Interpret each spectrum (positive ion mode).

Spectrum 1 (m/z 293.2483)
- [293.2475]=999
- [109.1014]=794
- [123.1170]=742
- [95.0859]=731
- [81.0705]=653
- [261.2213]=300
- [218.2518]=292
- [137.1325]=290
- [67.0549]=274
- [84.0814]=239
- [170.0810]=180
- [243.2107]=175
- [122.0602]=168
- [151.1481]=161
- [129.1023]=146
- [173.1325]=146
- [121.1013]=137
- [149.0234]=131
Neutral losses: CH4O to 261.2213. Small ions: 151.1481 C11H19+, 137.1325 C10H17+, 123.1170 C9H15+, 121.1013 C9H13+, 109.1014 C8H13+, 95.0859 C7H11+, 84.0814 C5H10N+, 81.0705 C6H9+, 67.0549 C5H7+. Commonly read as 84.0814 (lysine or pipecolate immonium), though other structures fit. tR 75 s.

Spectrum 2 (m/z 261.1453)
- [86.0970]=999 <C5H12N+ (C6H9NO5 lost)>
- [148.0603]=254 <C5H10NO4+ (C6H11NO lost)>
- [261.1444]=210 <precursor>
Likely Leu-Glu, CC(C)CC(N)C(=O)NC(CCC(=O)O)C(=O)O or a close isomer (C11H20N2O5, [M+H]+). tR 73 s.
Possible structures for C11H20N2O5 [M+H]+ (probability): Leu-Glu, CC(C)CC(N)C(=O)NC(CCC(=O)O)C(=O)O, p=0.88; other, p=0.12

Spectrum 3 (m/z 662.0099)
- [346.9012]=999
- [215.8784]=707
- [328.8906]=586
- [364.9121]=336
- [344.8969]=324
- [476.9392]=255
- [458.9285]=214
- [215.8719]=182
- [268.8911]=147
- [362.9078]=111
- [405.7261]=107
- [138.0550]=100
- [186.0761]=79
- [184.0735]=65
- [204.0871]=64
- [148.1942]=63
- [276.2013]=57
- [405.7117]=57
Likely inorganic or metal-containing ion. tR 70 s.

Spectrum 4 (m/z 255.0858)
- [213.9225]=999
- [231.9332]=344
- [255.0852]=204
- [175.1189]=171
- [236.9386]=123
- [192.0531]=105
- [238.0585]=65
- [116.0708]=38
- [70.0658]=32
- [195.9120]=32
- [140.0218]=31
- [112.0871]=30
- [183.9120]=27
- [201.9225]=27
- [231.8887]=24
Composition C6H16N4O5P+; not identified further. Much of the strong signal is not assigned to this ion. tR 71 s.

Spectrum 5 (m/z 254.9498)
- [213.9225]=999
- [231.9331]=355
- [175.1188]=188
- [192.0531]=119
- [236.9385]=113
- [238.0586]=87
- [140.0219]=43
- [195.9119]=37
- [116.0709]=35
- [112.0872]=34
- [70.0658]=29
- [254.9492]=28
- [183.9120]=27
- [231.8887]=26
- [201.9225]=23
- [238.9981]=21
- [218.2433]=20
Likely inorganic or metal-containing ion. tR 67 s.

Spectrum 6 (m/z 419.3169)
- [71.0862]=999 <C5H11+>
- [149.0233]=937 <C8H5O3+>
- [85.1017]=628 <C6H13+>
- [217.8179]=443
- [57.0706]=362 <C4H9+>
- [167.0337]=102 <C8H7O4+>
- [217.8247]=96
- [406.3072]=68
- [333.6620]=59
- [265.0243]=58
- [311.2155]=56
- [208.1301]=55
- [184.0475]=54
- [406.3567]=54
- [131.9740]=52
- [332.9373]=50
- [100.9662]=49
- [273.7062]=48
C26H43O4+; most likely C26H42O4 as [M+H]+. No structure assigned. tR 67 s.
Possible structures for C26H42O4 [M+H]+ (probability): Diisononyl phthalate, CC(C)CCCCCCOC(=O)c1ccccc1C(=O)OCCCCCCC(C)C, p=0.30; Bis(3,5,5-trimethylhexyl) phthalate, CC(CCOC(=O)c1ccccc1C(=O)OCCC(C)CC(C)(C)C)CC(C)(C)C, p=0.05; bis(2,4-dimethylheptyl) benzene-1,2-dicarboxylate, CCCC(C)CC(C)COC(=O)c1ccccc1C(=O)OCC(C)CC(C)CCC, p=0.03; other, p=0.62

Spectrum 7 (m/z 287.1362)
- [287.1348]=999 <precursor>
- [118.0864]=986 <C5H12NO2+ (C6H7N3O3 lost)>
- [143.0451]=307 <C5H7N2O3+ (C6H12N2O2 lost)>
- [72.0814]=244 <C4H10N+>
- [144.0766]=160 <C5H10N3O2+ (C6H9NO3 lost)>
- [272.9178]=150
- [244.1291]=144 <C10H18N3O4+ (HNCO lost)>
- [170.0559]=143 <C6H8N3O3+ (C5H11NO2 lost)>
- [263.9049]=103
- [270.1080]=96 <C11H16N3O5+ (NH3 lost)>
- [181.0969]=85 <C9H13N2O2+ (C2H6N2O3 lost)>
- [127.0502]=72 <C5H7N2O2+ (C6H12N2O3 lost)>
- [116.0344]=70 <C4H6NO3+ (C7H13N3O2 lost)>
- [241.1294]=68 <C10H17N4O3+ (CH2O2 lost)>
- [198.0217]=67
- [145.0607]=64 <C5H9N2O3+ (C6H10N2O2 lost)>
- [268.9781]=59
- [227.1023]=57 <C10H15N2O4+ (CH4N2O lost)>
Ion formula probably C11H19N4O5+. tR 69 s.

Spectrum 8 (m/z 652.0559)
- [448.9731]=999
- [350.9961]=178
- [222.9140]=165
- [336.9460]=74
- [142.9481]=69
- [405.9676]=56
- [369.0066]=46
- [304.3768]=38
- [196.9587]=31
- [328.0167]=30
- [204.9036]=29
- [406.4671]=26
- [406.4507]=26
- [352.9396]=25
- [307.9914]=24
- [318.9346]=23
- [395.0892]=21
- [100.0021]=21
Likely inorganic or metal-containing ion. tR 70 s.

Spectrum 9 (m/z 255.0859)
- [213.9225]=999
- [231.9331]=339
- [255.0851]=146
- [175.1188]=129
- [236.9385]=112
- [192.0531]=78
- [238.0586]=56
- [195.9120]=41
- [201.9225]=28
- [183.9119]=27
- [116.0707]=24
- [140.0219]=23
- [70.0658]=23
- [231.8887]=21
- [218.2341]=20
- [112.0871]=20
Composition C6H16N4O5P+; not identified further. Much of the strong signal is not assigned to this ion. tR 79 s.

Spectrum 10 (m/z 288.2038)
- [288.2028]=999 <precursor>
- [175.1189]=242 <C6H15N4O2+ (C6H11NO lost)>
- [272.9177]=137
- [116.0344]=95 <C4H6NO3+ (C8H20N4 lost)>
- [271.1762]=90 <C12H23N4O3+ (NH3 lost)>
- [218.2495]=73
- [254.9072]=62
- [116.0709]=60 <C5H10NO2+ (C7H16N4O lost)>
- [70.0658]=57 <C4H8N+>
- [264.8731]=50
- [112.0871]=48 <C5H10N3+ (C7H16N2O3 lost)>
- [158.0924]=46 <C6H12N3O2+ (C6H14N2O lost)>
- [156.1132]=37 <C7H14N3O+ (C5H12N2O2 lost)>
- [86.0968]=37 <C5H12N+>
- [229.1545]=36 <C11H21N2O3+ (CH5N3 lost)>
- [256.0926]=35
- [72.0814]=32 <C4H10N+>
- [269.9306]=32
C12H26N5O3+; most likely C12H25N5O3 as [M+H]+. No structure assigned. tR 67 s.
Possible structures for C12H25N5O3 [M+H]+ (probability): LR dipeptide, CC(C)CC(N)C(=O)NC(CCCN=C(N)N)C(=O)O, p=0.31; isoleucylarginine, CCC(C)C(N)C(=O)NC(CCCN=C(N)N)C(=O)O, p=0.08; Arginylleucine, CC(C)CC(NC(=O)C(N)CCCNC(=N)N)C(=O)O, p=0.05; other, p=0.56

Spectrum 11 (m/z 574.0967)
- [136.0618]=999 <C5H6N5+>
- [428.0366]=227
- [215.7998]=215
- [348.0700]=117
- [97.0288]=93 <C5H5O2+>
- [232.0832]=38
C16H26N5O14P2+; most likely C16H25N5O14P2 as [M+H]+. No structure assigned. tR 68 s.
Possible structures for C16H25N5O14P2 [M+H]+ (probability): CC1OC(OP(=O)(O)OP(=O)(O)OCC2OC(n3cnc4c(N)ncnc43)C(O)C2O)C(O)C(O)C1O, p=0.17; CC(OP(=O)(OCC1OC(n2cnc3c(N)ncnc32)C(O)C1O)OP(=O)(O)O)C(O)C(O)C(O)C=O, p=0.04; other, p=0.79

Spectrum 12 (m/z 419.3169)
- [149.0234]=999 <C8H5O3+>
- [71.0862]=829 <C5H11+>
- [85.1017]=612 <C6H13+>
- [217.8431]=444
- [57.0707]=253 <C4H9+>
- [187.1076]=95
- [187.0713]=86
- [167.0338]=76 <C8H7O4+>
- [405.2137]=67
- [217.8371]=63
- [405.1591]=60
- [405.2296]=55
- [405.2432]=52
- [405.1977]=52
- [328.8421]=48
- [90.9769]=48
- [72.0285]=46
- [217.2336]=46
C26H43O4+; most likely C26H42O4 as [M+H]+. No structure assigned. A better scan would help confirm this. tR 76 s.
Possible structures for C26H42O4 [M+H]+ (probability): Maxacalcitol, C=C1C(=CC=C2CCCC3(C)C2CCC3C(C)OCCC(C)(C)O)CC(O)CC1O, p=0.21; bis(4,5,5-trimethylhexyl) benzene-1,2-dicarboxylate, CC(CCCOC(=O)c1ccccc1C(=O)OCCCC(C)C(C)(C)C)C(C)(C)C, p=0.08; Diisononyl phthalate, CC(C)CCCCCCOC(=O)c1ccccc1C(=O)OCCCCCCC(C)C, p=0.07; Octyl decyl phthalate, CCCCCCCCCCOC(=O)c1ccccc1C(=O)OCCCCCCCC, p=0.04; bis(4,6-dimethylheptyl) benzene-1,2-dicarboxylate, CC(C)CC(C)CCCOC(=O)c1ccccc1C(=O)OCCCC(C)CC(C)C, p=0.03; other, p=0.57

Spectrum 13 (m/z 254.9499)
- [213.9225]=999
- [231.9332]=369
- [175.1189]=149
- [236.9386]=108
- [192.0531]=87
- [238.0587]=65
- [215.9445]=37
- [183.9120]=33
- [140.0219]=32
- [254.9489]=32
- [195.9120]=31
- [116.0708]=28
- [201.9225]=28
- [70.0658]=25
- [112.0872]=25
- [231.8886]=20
Likely inorganic or metal-containing ion. tR 76 s.

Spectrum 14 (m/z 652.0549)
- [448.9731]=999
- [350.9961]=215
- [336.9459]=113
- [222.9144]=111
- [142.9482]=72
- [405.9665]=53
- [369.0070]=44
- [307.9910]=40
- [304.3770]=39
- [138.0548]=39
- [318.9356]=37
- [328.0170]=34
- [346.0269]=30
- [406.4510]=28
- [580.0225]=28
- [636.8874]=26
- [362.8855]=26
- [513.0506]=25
Likely inorganic or metal-containing ion. tR 77 s.

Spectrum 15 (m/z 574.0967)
- [136.0618]=999 <C5H6N5+>
- [428.0365]=283
- [348.0700]=133
- [97.0288]=96 <C5H5O2+>
- [232.0831]=52
C16H26N5O14P2+; most likely C16H25N5O14P2 as [M+H]+. No structure assigned. Class: Purine nucleotides. tR 75 s.
Possible structures for C16H25N5O14P2 [M+H]+ (probability): CC1OC(OP(=O)(O)OP(=O)(O)OCC2OC(n3cnc4c(N)ncnc43)C(O)C2O)C(O)C(O)C1O, p=0.17; CC(OP(=O)(OCC1OC(n2cnc3c(N)ncnc32)C(O)C1O)OP(=O)(O)O)C(O)C(O)C(O)C=O, p=0.04; other, p=0.79

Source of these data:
Organism: Euploea core
MS platform: Q Exactive
Study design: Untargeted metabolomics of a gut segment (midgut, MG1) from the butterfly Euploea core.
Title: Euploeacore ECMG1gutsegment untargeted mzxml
Keywords: euploea core
